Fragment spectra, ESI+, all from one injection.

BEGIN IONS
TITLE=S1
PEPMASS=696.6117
581.5395 100
696.6144 63 C42H82NO6+ (precursor)
397.3252 9
579.5298 9
423.3477 8 C26H47O4+
580.5340 5 C36H70NO4+
481.4278 4
409.3405 3
437.3431 3
479.4141 3
END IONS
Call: Likely formula C42H81NO6 ([M+H]+, ion C42H82NO6+). Likely class: Glycerolipids. (p = 0.82). Elutes at 9.0 min.

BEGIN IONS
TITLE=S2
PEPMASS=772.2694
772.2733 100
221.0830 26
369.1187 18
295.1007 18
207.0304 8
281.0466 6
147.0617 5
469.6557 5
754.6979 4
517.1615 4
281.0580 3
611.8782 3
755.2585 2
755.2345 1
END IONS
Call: Likely siloxane background ion. (p = 0.95). Elutes at 9.1 min.

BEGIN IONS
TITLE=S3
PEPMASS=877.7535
877.7546 100 C53H101N2O7+ (precursor)
842.7193 6 C53H96NO6+ (H2O + NH3 lost)
792.6161 5
578.5163 4 C36H68NO4+
578.5391 3
842.7680 2
817.4384 2
839.5240 2
817.6060 2
604.5438 2
680.6212 2 C42H82NO5+
604.4669 1 C37H64O6+•
580.4933 1 C35H66NO5+
564.4865 1 C31H66NO7+
817.5132 1
817.5616 1
575.5188 1 C36H67N2O3+
59.0641 1
577.5045 1 C33H69O7+
828.6913 1
604.4565 1
603.5061 1
578.4870 1
577.4792 1
518.4976 1 C34H64NO2+
860.7379 1 C53H98NO7+ (NH3 lost)
817.5431 1
781.5571 1
730.4279 1
59.0737 1
600.4950 1
261.2116 1
579.4940 1 C31H67N2O7+
562.4762 1
562.5096 1
END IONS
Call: Ion formula probably C53H101N2O7+. Another ion of the same compound would help confirm this. (p = 0.66). Elutes at 9.1 min.

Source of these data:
Species: Homo sapiens
Sample: material: subcutaneous adipose tissue; method: QTOF positive mode; treatment: one hour after acute exercise
Project: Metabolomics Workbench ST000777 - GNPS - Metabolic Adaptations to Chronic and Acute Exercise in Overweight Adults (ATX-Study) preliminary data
